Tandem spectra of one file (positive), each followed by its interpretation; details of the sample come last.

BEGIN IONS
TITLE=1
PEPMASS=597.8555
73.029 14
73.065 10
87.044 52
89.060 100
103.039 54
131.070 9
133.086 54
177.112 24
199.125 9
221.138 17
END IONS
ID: Low-mass fragments fit 103.039 C4H7O3+, 89.060 C4H9O2+, 87.044 C4H7O2+, 73.065 C4H9O+, 73.029 C3H5O2+. Possible markers: 89.060 (polyethylene glycol unit). RT = 9.1 min Collision energy 30.

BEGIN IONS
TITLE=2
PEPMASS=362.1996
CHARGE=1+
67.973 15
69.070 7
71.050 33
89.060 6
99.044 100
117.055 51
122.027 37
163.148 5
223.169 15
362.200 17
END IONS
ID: Ion C17H32NO5S+, likely [M+H]+ of C17H31NO5S; structure open. This scan alone may not settle the call. Confidence 0.72. RT = 9.2 min Collision energy 30.

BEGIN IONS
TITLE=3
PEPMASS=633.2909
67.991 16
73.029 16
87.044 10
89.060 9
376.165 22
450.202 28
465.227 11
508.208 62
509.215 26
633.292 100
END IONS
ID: Low-mass fragments fit 89.060 C4H9O2+, 87.044 C4H7O2+, 73.029 C3H5O2+. RT = 9.2 min Collision energy 30.

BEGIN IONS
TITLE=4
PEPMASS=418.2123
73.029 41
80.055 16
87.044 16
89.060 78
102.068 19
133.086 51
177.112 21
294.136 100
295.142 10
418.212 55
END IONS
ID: Low-mass fragments fit 89.060 C4H9O2+, 87.044 C4H7O2+, 73.029 C3H5O2+. Possible markers: 89.060 (polyethylene glycol unit). The spectrum may be mixed. RT = 9.2 min Collision energy 30.

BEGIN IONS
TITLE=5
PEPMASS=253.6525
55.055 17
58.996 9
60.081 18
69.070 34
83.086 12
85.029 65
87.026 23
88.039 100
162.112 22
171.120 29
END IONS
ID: Unassigned. The spectrum may be mixed. RT = 9.2 min Collision energy 30.

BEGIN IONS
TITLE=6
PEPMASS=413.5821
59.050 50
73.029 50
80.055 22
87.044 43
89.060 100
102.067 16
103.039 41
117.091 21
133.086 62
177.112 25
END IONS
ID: Low-mass fragments fit 103.039 C4H7O3+, 89.060 C4H9O2+, 87.044 C4H7O2+, 73.029 C3H5O2+, 59.050 C3H7O+. Possible markers: 89.060 (polyethylene glycol unit). The spectrum may be mixed. RT = 9.3 min Collision energy 30.

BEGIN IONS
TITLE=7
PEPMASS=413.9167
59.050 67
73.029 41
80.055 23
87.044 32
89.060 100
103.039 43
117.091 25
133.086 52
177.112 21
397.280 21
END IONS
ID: Low-mass fragments fit 103.039 C4H7O3+, 89.060 C4H9O2+, 87.044 C4H7O2+, 73.029 C3H5O2+, 59.050 C3H7O+. Possible markers: 89.060 (polyethylene glycol unit). The spectrum may be mixed. RT = 9.3 min Collision energy 30.

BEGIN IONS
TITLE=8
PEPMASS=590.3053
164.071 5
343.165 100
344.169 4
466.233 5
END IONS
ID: Tentatively C=CC1=C(C)C(CC2=NC(=Cc3[nH]c(CC4NC(=O)C(C)=C4CC)c(C)c3CCC(=O)O)C(CCC(=O)O)=C2C)NC1=O (C33H40N4O6, [M+H]+). What was isolated is the M+1 isotope of that ion. Confidence 0.58. RT = 9.6 min Collision energy 30.

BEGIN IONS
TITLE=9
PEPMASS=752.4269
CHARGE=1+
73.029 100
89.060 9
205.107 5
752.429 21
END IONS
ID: Low-mass fragments fit 89.060 C4H9O2+, 73.029 C3H5O2+. Formula candidates: C32H66NO18+ (95% of fragment height); C43H63NO8P+ (95% of fragment height); C45H58N3O7+ (95% of fragment height). Top candidate: [M+NH4]+ of C32H62O18. RT = 9.6 min Collision energy 30.

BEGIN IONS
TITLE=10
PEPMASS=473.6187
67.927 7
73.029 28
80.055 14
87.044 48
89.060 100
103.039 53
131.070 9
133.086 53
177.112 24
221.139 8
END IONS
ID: Low-mass fragments fit 131.070 C6H11O3+, 103.039 C4H7O3+, 89.060 C4H9O2+, 87.044 C4H7O2+, 73.029 C3H5O2+. Possible markers: 89.060 (polyethylene glycol unit). The spectrum may be mixed. RT = 9.6 min Collision energy 30.

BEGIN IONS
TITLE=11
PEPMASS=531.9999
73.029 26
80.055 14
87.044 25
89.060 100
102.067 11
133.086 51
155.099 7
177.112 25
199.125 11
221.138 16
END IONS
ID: Reads as multiply charged ion. This ion alone may not settle the call. Confidence 0.90. RT = 9.8 min Collision energy 30.

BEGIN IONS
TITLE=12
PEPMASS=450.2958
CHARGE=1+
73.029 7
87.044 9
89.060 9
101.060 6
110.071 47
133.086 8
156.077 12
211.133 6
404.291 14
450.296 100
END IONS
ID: Losses from the precursor: CH2O2 to 404.291. Ion formula probably C24H40N3O5+. Confidence 0.59. RT = 9.8 min Collision energy 30.

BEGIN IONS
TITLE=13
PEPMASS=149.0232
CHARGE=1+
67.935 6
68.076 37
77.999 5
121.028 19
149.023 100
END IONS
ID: Losses from the precursor: CO to 121.028. Ion formula probably C8H5O3+. May be an in-source fragment. RT = 9.8 min Collision energy 30.

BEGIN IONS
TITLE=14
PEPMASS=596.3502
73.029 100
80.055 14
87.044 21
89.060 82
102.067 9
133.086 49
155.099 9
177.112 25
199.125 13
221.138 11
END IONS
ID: Low-mass fragments fit 89.060 C4H9O2+, 87.044 C4H7O2+, 73.029 C3H5O2+. Possible markers: 89.060 (polyethylene glycol unit). RT = 9.8 min Collision energy 30.

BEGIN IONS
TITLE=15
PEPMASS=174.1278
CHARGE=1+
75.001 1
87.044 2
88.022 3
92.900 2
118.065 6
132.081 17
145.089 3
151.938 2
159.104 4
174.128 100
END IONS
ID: Losses from the precursor: C3H6 to 132.081, C4H8 to 118.065. Tentatively 2,2,4-Trimethyl-1,2-dihydroquinoline, CC1=CC(C)(C)Nc2ccccc21 (C12H15N, [M+H]+). Confidence 0.64. RT = 9.9 min Collision energy 30.
Possible structures for C12H15N [M+H]+ (probability): 2,2,4-Trimethyl-1,2-dihydroquinoline, CC1=CC(C)(C)Nc2ccccc21 (0.64); not listed (0.36)

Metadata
Mass spectrometer: Thermo Scientific Q Exactive Plus
